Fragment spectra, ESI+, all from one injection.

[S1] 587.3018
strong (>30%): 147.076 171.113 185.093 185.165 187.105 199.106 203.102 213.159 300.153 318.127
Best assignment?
C25H43N6O10+; most likely C25H42N6O10 as [M+H]+. No structure assigned. Likely class: Carboxylic acids and derivatives. A better scan would help confirm this. Elutes at 188 s.
Annotated peaks: 213.159 = C11H21N2O2+ | 203.102 = C8H15N2O4+ | 199.106 = C7H13N5O2+• | 185.165 = C10H21N2O+ | 185.093 = C11H11N3+• | 171.113 = C8H15N2O2+ | 147.076 = C5H11N2O3+

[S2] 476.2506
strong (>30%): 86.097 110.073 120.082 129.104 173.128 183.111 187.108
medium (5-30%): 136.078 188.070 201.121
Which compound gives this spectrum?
Small ions: 86.097 C5H12N+. Possible markers: 86.097 (leucine or isoleucine immonium). Elutes at 195 s.

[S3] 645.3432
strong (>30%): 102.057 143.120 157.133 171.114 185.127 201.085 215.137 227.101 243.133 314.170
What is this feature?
Unknown. Elutes at 197 s.

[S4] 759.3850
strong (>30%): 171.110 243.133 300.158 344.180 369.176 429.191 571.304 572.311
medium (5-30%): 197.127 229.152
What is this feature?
No confident match or formula. Elutes at 197 s.

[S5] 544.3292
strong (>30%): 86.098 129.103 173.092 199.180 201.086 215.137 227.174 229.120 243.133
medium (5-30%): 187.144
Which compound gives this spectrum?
Ion formula probably C25H46N5O8+. Elutes at 200 s.
Annotated peaks: 243.133 = C11H19N2O4+ | 229.120 = C13H15N3O+• | 227.174 = C12H23N2O2+ | 201.086 = C8H13N2O4+ | 199.180 = C11H23N2O+ | 187.144 = C9H19N2O2+ | 173.092 = C7H13N2O3+ | 129.103 = C6H13N2O+

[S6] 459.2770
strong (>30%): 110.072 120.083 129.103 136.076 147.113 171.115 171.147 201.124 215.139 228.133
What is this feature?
Small ions: 136.076 C8H10NO+, 129.103 C6H13N2O+. Possible markers: 136.076 (tyrosine immonium). Elutes at 201 s.

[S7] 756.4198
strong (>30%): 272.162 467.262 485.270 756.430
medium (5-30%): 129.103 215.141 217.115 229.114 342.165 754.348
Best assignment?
Small ions: 129.103 C6H13N2O+. Elutes at 202 s.

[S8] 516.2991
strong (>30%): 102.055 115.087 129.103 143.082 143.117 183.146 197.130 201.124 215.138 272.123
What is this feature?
Small ions: 129.103 C6H13N2O+, 115.087 C5H11N2O+, 102.055 C4H8NO2+. Elutes at 203 s.

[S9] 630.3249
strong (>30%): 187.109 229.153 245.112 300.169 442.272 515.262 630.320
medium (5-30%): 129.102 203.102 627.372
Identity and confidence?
Small ions: 129.102 C6H13N2O+. Elutes at 206 s.

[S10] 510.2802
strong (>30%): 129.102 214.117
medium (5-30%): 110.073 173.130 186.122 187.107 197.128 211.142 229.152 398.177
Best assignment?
Small ions: 129.102 C6H13N2O+. Elutes at 208 s.

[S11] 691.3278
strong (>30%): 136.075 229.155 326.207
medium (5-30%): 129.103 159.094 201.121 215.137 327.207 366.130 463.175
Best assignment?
Unassigned. Elutes at 212 s.

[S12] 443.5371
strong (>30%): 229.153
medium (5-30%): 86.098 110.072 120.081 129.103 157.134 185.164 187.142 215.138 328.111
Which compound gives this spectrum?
Small ions: 157.134 C8H17N2O+, 120.081 C8H10N+. Possible markers: 120.081 (phenylalanine immonium). Elutes at 212 s.

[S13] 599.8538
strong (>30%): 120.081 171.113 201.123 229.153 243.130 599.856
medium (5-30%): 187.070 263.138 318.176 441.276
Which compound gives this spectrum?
Small ions: 120.081 C8H10N+. Possible markers: 120.081 (phenylalanine immonium). Elutes at 220 s.

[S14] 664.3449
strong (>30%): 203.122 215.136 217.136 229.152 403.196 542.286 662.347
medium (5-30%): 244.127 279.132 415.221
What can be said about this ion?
No confident match or formula. Elutes at 223 s.

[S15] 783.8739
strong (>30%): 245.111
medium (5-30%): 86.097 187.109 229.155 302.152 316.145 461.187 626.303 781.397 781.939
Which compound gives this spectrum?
Small ions: 86.097 C5H12N+. Possible markers: 86.097 (leucine or isoleucine immonium). Elutes at 223 s.

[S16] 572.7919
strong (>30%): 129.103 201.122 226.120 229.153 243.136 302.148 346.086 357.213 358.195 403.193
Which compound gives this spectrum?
Small ions: 129.103 C6H13N2O+. Elutes at 224 s.

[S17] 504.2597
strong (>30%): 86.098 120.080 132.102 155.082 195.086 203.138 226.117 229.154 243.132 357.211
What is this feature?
Ion formula probably C24H42NO8S+. The call may need more than this one scan. Elutes at 225 s.

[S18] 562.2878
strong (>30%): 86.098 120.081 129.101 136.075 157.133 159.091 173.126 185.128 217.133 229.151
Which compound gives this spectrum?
Small ions: 159.091 C10H11N2+, 120.081 C8H10N+. Possible markers: 159.091 (tryptophan immonium), 120.081 (phenylalanine immonium). Elutes at 226 s.

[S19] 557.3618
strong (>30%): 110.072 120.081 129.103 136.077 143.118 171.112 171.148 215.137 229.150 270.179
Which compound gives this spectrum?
Small ions: 143.118 C7H15N2O+, 129.103 C6H13N2O+, 120.081 C8H10N+. Possible markers: 120.081 (phenylalanine immonium). Elutes at 232 s.

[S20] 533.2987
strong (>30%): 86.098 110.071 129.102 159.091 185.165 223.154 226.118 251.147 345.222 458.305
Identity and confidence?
Small ions: 159.091 C10H11N2+. Possible markers: 159.091 (tryptophan immonium). Elutes at 233 s.

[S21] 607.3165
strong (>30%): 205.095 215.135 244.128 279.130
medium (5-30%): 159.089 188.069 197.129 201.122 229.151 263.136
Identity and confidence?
No annotation. Elutes at 234 s.

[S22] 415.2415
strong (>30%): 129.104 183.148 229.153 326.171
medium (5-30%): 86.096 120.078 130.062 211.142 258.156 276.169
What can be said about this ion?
Small ions: 86.096 C5H12N+. Possible markers: 86.096 (leucine or isoleucine immonium). Elutes at 244 s.

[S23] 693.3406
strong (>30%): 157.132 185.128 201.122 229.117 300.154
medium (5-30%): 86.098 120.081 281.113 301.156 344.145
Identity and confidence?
Small ions: 120.081 C8H10N+. Possible markers: 120.081 (phenylalanine immonium). Elutes at 245 s.

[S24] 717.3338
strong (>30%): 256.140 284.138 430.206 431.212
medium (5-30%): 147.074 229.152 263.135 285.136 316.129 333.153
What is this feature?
Unassigned. Elutes at 247 s.

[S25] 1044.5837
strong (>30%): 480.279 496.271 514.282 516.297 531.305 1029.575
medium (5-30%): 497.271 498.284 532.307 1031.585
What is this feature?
C52H90N3O14S2+; most likely C26H43NO7S as [2M+NH4]+. No structure assigned. Likely class: Steroids and steroid derivatives. This ion alone may not settle the call. Elutes at 268 s.

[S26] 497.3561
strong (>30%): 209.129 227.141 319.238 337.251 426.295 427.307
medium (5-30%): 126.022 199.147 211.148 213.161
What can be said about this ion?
[M+NH4]+ of C27H45NO6; probably Ala-CA, CC(NC(=O)CCC(C)C1CCC2C3C(O)CC4CC(O)CCC4(C)C3CC(O)C12C)C(=O)O or a near isomer. Likely class: Steroids and steroid derivatives. Elutes at 304 s.
Annotated peaks: 427.307 = C27H41NO3+• | 426.295 = C24H42O6+• | 337.251 = C24H33O+ | 319.238 = C19H31N2O2+ | 211.148 = C16H19+ | 209.129 = C11H17N2O2+ | 199.147 = C15H19+

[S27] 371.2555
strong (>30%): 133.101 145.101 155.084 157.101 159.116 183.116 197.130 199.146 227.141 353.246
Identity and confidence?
Composition C24H35O3+; not identified further. This ion alone may not settle the call. Elutes at 305 s.
Annotated peaks: 353.246 = C24H33O2+ | 183.116 = C14H15+ | 159.116 = C12H15+ | 157.101 = C12H13+ | 155.084 = C12H11+ | 145.101 = C11H13+ | 133.101 = C10H13+

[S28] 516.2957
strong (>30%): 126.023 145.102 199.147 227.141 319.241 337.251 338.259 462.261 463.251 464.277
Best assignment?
C26H46NO7S+; most likely C26H45NO7S as [M+H]+. No structure assigned. Likely class: Steroids and steroid derivatives. Elutes at 311 s.
Structure candidates for C26H45NO7S [M+H]+, most likely first: taurohyocholic acid, CC(CCC(=O)NCCS(=O)(=O)O)C1CCC2C3C(O)C(O)C4CC(O)CCC4(C)C3CCC12C (0.15) | CC(CCC(=O)NCCS(=O)(=O)O)C1CCC2C3(O)CCC4CC(O)CCC4(C)C3CC(O)C12C (0.05) | CC(CCC(=O)NCCS(=O)(=O)O)C1CCC2C3CC(O)C4CC(O)CCC4(C)C3CC(O)C12C (0.03) | other (0.77)
Annotated peaks: 463.251 = C26H39O5S+ | 338.259 = C24H34O+• | 337.251 = C24H33O+ | 319.241 = C24H31+ | 227.141 = C16H19O+ | 199.147 = C15H19+

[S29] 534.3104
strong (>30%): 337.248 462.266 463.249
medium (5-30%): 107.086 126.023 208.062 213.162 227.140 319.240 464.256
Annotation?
Small ions: 107.086 C8H11+. Elutes at 312 s.

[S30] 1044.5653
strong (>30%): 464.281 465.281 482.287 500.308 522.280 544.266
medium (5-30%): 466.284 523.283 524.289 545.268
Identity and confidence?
Unassigned. Elutes at 319 s.

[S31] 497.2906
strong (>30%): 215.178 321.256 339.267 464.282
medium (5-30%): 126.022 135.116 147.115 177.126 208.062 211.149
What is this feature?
Ion formula probably C27H45O6S+. The call may need more than this one scan. Elutes at 330 s.
Annotated peaks: 339.267 = C24H35O+ | 321.256 = C24H33+ | 215.178 = C16H23+ | 177.126 = C12H17O+ | 135.116 = C10H15+

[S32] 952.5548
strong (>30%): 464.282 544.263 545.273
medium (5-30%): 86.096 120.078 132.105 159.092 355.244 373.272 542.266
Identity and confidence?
Small ions: 86.096 C5H12N+. Elutes at 330 s.

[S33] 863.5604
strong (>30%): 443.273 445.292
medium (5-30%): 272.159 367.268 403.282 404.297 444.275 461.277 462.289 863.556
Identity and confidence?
C50H80NaO10+; most likely C25H40O5 as [2M+Na]+. No structure assigned. This ion alone may not settle the call. Elutes at 348 s.
Annotated peaks: 863.556 = C50H80NaO10+ precursor | 443.273 = C34H35+ | 367.268 = C18H39O7+

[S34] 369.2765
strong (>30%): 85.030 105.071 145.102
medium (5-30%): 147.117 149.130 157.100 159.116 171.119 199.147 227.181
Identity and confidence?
Composition C25H37O2+; not identified further. A better scan would help confirm this. Elutes at 369 s.

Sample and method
Source: Mus musculus
Instrument: maXis 4G
Material: duodenum
Extract: methanol-water (7:3)
Treatment: vehicle
Study: Bile acids gavage experiment
Keywords: bile acids, mice
MassIVE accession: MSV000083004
